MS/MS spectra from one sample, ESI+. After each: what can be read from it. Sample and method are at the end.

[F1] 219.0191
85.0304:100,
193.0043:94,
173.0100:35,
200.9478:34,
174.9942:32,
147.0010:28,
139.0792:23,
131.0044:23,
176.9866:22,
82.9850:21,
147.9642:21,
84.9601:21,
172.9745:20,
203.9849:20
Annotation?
No annotation. Elutes at 25 s.

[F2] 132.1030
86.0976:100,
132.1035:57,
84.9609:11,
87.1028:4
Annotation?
[M+H]+ of C6H13NO2; a weak lead is Leucine, CC(C)CC(N)C(=O)O or something close to it. Class: Carboxylic acids and derivatives. (p = 0.60). Elutes at 29 s.
Structure candidates for C6H13NO2 [M+H]+, most likely first: Leucine, CC(C)CC(N)C(=O)O: 0.60; Isoleucine, CCC(C)C(N)C(=O)O: 0.07; none of these: 0.33

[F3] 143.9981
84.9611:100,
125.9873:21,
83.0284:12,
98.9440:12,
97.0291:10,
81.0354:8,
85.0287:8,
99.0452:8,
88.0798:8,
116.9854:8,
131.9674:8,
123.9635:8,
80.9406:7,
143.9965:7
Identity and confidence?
Likely inorganic or metal-containing ion. (p = 0.65). Elutes at 30 s.

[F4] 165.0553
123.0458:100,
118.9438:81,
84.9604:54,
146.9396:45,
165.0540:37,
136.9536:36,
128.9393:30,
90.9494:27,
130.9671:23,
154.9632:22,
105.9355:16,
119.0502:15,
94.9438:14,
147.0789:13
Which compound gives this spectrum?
Best ion formula, uncertain: C9H9O3+. This scan alone may not settle the call. Much of the strong signal is not assigned to this ion. Elutes at 35 s.

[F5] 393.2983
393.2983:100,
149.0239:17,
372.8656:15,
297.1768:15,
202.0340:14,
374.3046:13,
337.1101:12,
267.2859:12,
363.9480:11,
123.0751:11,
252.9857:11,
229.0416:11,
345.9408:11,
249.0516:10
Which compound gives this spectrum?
Best ion formula, uncertain: C22H42NaO4+. Another ion of the same compound would help confirm this. Much of the strong signal is not assigned to this ion. Elutes at 36 s.

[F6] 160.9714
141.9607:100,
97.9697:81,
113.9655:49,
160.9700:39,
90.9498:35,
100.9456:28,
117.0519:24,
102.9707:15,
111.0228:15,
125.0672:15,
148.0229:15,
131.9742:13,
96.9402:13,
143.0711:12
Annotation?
Likely inorganic or metal-containing ion. (p = 0.65). Elutes at 47 s.

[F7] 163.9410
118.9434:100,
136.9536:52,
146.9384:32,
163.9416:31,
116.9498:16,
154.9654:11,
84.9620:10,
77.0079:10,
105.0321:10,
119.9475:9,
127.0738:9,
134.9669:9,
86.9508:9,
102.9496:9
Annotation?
Likely inorganic or metal-containing ion. (p = 0.65). Elutes at 61 s.

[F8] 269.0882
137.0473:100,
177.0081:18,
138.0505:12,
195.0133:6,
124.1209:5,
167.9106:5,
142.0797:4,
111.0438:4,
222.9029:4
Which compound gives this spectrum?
Peaks explained: 137.0473 C5H5N4O+, 111.0438 C6H7O2+. Best ion formula, uncertain: C10H13N4O5+. (p = 0.86). Elutes at 69 s.
Structure candidates for C10H12N4O5 [M+H]+, most likely first: Inosine, O=c1nc[nH]c2c1ncn2C1OC(CO)C(O)C1O: 0.26; Allopurinol riboside, OCC1OC(n2ncc3c(O)ncnc32)C(O)C1O: 0.12; none of these: 0.62

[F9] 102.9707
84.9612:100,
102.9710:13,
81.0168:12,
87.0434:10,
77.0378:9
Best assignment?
Likely inorganic or metal-containing ion. This scan alone may not settle the call. (p = 0.78). Elutes at 69 s.

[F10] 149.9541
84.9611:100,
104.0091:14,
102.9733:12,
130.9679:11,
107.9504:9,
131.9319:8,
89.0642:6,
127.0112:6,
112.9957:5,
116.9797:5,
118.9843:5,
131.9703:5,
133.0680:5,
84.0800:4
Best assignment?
Likely inorganic or metal-containing ion. (p = 0.80). Elutes at 92 s.

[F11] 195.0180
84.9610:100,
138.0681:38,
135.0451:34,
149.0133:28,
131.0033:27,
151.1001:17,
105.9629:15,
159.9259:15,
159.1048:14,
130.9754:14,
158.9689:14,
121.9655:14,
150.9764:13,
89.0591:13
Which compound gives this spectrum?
Likely inorganic or metal-containing ion. (p = 0.65). Elutes at 110 s.

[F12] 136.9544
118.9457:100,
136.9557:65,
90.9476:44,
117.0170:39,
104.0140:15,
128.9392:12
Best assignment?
Likely inorganic or metal-containing ion. (p = 0.65). Elutes at 113 s.

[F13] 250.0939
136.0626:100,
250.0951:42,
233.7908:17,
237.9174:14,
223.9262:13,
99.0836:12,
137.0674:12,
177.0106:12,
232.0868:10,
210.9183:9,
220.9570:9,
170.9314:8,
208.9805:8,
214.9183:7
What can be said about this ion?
Unassigned. Elutes at 125 s.

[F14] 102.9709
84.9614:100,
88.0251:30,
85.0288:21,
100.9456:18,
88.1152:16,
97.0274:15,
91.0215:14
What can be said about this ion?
Likely inorganic or metal-containing ion. This scan alone may not settle the call. (p = 0.78). Elutes at 131 s.

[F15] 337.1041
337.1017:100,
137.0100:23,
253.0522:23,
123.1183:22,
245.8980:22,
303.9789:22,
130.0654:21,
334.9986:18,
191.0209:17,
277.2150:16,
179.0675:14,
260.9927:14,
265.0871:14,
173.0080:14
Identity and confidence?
Unassigned. Elutes at 139 s.

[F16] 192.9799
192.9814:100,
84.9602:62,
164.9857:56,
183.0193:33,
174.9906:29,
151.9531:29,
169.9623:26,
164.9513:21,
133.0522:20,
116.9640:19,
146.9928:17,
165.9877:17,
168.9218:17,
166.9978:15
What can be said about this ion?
Likely inorganic or metal-containing ion. (p = 0.65). Elutes at 144 s.

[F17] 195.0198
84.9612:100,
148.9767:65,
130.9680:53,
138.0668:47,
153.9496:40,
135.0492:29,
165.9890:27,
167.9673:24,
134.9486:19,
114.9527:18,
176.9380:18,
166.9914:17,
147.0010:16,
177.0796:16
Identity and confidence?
Likely inorganic or metal-containing ion. (p = 0.65). Elutes at 156 s.

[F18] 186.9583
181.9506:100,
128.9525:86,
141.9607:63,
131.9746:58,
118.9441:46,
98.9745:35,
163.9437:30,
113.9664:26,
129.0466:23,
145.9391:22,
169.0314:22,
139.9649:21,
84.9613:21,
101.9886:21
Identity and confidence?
Likely inorganic or metal-containing ion. (p = 0.65). Elutes at 157 s.

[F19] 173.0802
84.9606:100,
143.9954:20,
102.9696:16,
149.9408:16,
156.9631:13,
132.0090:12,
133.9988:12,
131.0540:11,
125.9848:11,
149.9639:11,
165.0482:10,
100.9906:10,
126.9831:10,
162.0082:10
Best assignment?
Likely inorganic or metal-containing ion. This scan alone may not settle the call. (p = 0.75). Elutes at 169 s.

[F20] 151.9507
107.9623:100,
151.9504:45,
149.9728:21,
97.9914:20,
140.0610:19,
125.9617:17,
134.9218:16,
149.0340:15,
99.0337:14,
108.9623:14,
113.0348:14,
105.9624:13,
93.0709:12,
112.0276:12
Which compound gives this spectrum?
Precursor loses CO2 to 107.9623. Elutes at 209 s.

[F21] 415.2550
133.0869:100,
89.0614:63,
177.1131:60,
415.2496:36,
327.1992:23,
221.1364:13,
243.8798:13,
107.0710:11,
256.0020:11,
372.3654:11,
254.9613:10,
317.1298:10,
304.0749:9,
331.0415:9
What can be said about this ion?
Fragment formulas: 177.1131 C8H17O4+, 133.0869 C6H13O3+, 107.0710 C4H11O3+. Likely Nonaethylene glycol, OCCOCCOCCOCCOCCOCCOCCOCCOCCO (C18H38O10, [M+H]+). Class: Organooxygen compounds. (p = 0.82). Elutes at 234 s.
Structure candidates for C18H38O10 [M+H]+, most likely first: Nonaethylene glycol, OCCOCCOCCOCCOCCOCCOCCOCCOCCO: 0.82; OCCOCCOCCOCC(COCCO)COCCOCCOCCO: 0.05; none of these: 0.13

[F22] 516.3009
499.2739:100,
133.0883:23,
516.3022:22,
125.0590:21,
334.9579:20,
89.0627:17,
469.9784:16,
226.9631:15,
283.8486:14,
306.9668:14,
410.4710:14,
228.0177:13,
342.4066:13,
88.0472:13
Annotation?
Best ion formula, uncertain: C22H46NO12+. This scan alone may not settle the call. Much of the strong signal is not assigned to this ion. Elutes at 241 s.

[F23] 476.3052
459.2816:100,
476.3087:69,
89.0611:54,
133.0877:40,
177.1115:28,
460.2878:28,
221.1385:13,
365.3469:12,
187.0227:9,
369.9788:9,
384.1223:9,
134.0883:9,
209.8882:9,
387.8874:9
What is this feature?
Fragment formulas: 459.2816 C20H43O11+, 221.1385 C10H21O5+, 133.0877 C6H13O3+, 89.0611 C4H9O2+. Likely decaethylene glycol, OCCOCCOCCOCCOCCOCCOCCOCCOCCOCCO (C20H42O11, [M+NH4]+). (p = 0.83). Elutes at 242 s.
Structure candidates for C20H42O11 [M+NH4]+, most likely first: decaethylene glycol, OCCOCCOCCOCCOCCOCCOCCOCCOCCOCCO: 0.83; none of these: 0.17

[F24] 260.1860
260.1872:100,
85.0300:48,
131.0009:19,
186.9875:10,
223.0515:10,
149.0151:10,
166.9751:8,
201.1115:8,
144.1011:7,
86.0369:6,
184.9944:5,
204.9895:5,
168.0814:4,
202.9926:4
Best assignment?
Best ion formula, uncertain: C13H26NO4+. Elutes at 246 s.

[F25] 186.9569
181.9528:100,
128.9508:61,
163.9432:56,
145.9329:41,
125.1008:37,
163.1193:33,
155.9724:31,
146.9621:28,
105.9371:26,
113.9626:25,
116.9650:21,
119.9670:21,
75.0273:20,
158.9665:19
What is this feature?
Likely inorganic or metal-containing ion. (p = 0.65). Elutes at 249 s.

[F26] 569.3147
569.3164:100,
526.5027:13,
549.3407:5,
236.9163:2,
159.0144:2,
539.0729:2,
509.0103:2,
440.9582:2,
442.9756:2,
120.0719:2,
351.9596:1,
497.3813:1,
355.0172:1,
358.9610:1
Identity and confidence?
Ion formula C24H50NaO13+; adduct and structure open. Another ion of the same compound would help confirm this. Elutes at 258 s.

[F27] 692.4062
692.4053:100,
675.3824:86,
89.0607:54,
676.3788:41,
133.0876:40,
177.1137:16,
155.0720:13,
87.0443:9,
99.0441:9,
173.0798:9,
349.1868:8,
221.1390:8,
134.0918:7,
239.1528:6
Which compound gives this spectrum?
Precursor loses NH3 to 675.3824. Elutes at 266 s.

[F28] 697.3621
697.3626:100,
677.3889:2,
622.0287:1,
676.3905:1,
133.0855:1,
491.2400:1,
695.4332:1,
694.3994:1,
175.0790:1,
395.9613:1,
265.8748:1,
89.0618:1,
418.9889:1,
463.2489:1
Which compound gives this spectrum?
Best ion formula, uncertain: C30H58NaO16+. Another ion of the same compound would help confirm this. Elutes at 267 s.

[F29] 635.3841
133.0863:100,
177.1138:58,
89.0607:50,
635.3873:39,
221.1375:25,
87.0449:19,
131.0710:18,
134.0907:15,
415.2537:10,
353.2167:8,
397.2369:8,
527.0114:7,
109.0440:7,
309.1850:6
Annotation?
Likely HO-PEG14-OH, OCCOCCOCCOCCOCCOCCOCCOCCOCCOCCOCCOCCOCCOCCO (C28H58O15, [M+H]+). Class: Organooxygen compounds. This scan alone may not settle the call. (p = 0.78). Elutes at 269 s.
Structure candidates for C28H58O15 [M+H]+, most likely first: HO-PEG14-OH, OCCOCCOCCOCCOCCOCCOCCOCCOCCOCCOCCOCCOCCOCCO: 0.78; none of these: 0.22

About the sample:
Organism: Mus musculus
MS platform: maXis 4G
Preparation in this study: Plasma extracted with 100% methanol, lyophilized, resuspended in 50:50 methanol:water; undiluted and 10x dilution injected; LC-MS/MS on maXis 4G qTOF.
Study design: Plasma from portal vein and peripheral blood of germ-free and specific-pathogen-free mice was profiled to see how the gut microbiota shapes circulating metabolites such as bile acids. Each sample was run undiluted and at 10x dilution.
Dose: 10x dilution
Extract: methanol
Material: portal vein blood plasma
Setting: specific-pathogen-free
Dataset: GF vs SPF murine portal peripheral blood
